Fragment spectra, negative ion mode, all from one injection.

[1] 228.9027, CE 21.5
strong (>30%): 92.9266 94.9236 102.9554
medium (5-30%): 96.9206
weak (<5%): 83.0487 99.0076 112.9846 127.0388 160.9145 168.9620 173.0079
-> Reads as inorganic or metal-containing ion. (p = 0.80). Eluted at 0.9 min.

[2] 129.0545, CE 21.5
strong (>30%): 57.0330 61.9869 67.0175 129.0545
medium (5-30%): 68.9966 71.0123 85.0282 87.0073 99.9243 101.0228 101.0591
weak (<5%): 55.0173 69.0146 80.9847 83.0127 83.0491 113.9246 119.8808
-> No formula scored well. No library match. The spectrum may be mixed. Eluted at 0.9 min.

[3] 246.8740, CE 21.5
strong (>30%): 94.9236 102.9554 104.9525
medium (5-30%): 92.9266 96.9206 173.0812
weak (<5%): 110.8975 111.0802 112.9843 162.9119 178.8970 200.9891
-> Reads as inorganic or metal-containing ion. (p = 0.80). Eluted at 0.9 min.

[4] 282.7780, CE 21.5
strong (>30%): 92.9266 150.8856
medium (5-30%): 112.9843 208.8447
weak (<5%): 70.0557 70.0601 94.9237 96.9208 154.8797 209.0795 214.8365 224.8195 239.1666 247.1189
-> Reads as inorganic or metal-containing ion. (p = 0.80). Eluted at 0.9 min.

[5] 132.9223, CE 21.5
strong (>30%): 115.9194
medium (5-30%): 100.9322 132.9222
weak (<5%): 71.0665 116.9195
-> Reads as inorganic or metal-containing ion. This scan alone may not settle the call. (p = 0.78). Eluted at 0.9 min.

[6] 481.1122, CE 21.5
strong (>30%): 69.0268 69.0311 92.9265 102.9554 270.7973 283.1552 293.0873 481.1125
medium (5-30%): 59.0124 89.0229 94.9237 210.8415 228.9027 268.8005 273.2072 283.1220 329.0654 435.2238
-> Best ion formula, uncertain: C19H26ClO12-. Much of the strong signal is not assigned to this ion. Eluted at 0.9 min.

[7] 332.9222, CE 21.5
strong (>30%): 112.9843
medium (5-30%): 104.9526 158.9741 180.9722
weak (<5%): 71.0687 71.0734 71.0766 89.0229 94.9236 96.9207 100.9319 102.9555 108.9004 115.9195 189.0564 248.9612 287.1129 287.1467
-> Reads as inorganic or metal-containing ion. (p = 0.80) The spectrum may be mixed. Eluted at 1.0 min.

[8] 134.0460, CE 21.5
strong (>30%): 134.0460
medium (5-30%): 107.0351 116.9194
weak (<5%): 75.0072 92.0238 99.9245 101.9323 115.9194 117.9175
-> Best ion formula, uncertain: C4H8NO4-. This scan alone may not settle the call. Eluted at 1.0 min.

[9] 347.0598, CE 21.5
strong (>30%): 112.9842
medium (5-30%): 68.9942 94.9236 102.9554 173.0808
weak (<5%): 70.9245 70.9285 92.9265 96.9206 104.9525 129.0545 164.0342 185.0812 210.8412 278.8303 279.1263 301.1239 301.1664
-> Best ion formula, uncertain: C11H14F3O9-. This ion alone may not settle the call. Eluted at 1.0 min.

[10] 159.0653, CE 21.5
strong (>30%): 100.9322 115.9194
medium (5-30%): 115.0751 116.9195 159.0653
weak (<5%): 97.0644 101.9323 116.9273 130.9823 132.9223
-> Reads as inorganic or metal-containing ion. (p = 0.80) The spectrum may be mixed. Eluted at 1.0 min.

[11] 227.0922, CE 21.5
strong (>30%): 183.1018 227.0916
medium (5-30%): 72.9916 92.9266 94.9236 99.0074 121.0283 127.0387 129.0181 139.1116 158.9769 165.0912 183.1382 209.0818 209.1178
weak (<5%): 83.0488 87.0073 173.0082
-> Best ion formula, uncertain: C11H15O5-. The call may need more than this one scan. The spectrum may be mixed. Eluted at 1.0 min.

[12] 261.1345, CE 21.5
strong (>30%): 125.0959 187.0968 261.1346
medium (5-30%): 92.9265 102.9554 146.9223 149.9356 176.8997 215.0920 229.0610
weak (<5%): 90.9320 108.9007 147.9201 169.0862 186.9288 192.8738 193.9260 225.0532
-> Composition C12H21O6-; not identified further. This scan alone may not settle the call. The spectrum may be mixed. Eluted at 1.0 min.

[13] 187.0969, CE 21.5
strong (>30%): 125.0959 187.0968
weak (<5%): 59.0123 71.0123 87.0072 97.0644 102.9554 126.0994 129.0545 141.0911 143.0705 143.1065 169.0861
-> Ion C9H15O4-, likely [M-H]- of C9H16O4; structure open. Eluted at 1.0 min.

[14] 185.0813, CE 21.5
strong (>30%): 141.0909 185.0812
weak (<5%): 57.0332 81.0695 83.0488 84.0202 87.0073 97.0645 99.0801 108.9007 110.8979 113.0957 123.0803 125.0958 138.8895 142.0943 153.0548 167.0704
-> Ion C9H13O4-, likely [M-H]- of C9H14O4; structure open. Eluted at 1.0 min.

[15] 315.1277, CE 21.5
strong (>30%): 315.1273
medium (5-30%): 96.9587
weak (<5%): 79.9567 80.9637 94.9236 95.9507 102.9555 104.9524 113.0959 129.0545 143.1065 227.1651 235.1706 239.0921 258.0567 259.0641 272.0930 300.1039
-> Best ion formula, uncertain: C15H23O5S-. This scan alone may not settle the call. Eluted at 1.0 min.

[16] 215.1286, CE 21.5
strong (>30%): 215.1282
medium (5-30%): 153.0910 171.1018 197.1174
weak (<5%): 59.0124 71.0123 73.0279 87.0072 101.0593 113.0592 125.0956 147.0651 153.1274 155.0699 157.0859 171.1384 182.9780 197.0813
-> Ion C11H19O4-, likely [M-H]- of C11H20O4; structure open. The spectrum may be mixed. Eluted at 1.0 min.

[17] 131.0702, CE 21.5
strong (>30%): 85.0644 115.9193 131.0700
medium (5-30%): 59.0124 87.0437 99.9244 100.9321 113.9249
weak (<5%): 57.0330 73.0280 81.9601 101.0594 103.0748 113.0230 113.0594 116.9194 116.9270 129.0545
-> Mass differences fit CH2O2 to 85.0644. No formula scored well. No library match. The spectrum may be mixed. Eluted at 1.0 min.

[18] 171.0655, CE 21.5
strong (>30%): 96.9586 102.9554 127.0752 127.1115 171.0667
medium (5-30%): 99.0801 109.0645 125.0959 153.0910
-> Best ion formula, uncertain: C8H11O4-. The spectrum may be mixed. Eluted at 1.0 min.

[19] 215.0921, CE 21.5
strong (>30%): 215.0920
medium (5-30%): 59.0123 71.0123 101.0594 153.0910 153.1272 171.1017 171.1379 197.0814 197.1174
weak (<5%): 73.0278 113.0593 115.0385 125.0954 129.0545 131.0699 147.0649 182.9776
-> Best ion formula, uncertain: C10H15O5-. The spectrum may be mixed. Eluted at 1.0 min.

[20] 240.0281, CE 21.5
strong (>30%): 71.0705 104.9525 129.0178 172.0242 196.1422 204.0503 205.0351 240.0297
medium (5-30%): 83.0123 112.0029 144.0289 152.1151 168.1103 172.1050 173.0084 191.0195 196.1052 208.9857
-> Mass differences fit CH5N to 208.9857, HCl to 204.0503. No formula scored well. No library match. Eluted at 1.0 min.

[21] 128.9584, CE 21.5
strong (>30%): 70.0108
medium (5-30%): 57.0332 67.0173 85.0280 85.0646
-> Reads as inorganic or metal-containing ion. This scan alone may not settle the call. (p = 0.78). Eluted at 1.0 min.

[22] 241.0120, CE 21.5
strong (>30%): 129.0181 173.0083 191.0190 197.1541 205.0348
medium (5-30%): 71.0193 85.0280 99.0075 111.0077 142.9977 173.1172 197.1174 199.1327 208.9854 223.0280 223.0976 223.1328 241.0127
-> Mass differences fit CH4O to 208.9854, HCl to 205.0348. No formula scored well. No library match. Eluted at 1.0 min.

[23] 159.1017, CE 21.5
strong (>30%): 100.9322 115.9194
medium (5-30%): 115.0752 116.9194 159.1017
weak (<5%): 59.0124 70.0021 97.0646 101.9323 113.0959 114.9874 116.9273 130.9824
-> Reads as inorganic or metal-containing ion. (p = 0.80) The spectrum may be mixed. Eluted at 1.0 min.

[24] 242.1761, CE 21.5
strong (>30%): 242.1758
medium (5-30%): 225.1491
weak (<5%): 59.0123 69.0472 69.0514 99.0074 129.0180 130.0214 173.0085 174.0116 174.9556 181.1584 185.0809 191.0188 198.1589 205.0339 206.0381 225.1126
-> Best ion formula, uncertain: C13H24NO3-. This scan alone may not settle the call. Eluted at 1.0 min.

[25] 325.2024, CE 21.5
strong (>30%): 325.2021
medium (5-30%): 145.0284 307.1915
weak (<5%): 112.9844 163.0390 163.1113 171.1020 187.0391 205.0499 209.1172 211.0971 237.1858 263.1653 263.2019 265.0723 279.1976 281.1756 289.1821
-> Ion C18H29O5-, likely [M-H]- of C18H30O5; structure open. Eluted at 1.0 min.

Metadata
Sample origin: Solanum lycopersicum
Instrument: Thermo Q Exactive Plus Orbitrap
Preparation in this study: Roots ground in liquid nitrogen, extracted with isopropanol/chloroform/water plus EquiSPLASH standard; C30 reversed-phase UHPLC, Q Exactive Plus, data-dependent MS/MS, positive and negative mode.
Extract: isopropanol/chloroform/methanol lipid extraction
Treatment: control (no waterlogging)
Method: C30 reversed phase, negative mode
Material: roots
Strain: Moneymaker
Title: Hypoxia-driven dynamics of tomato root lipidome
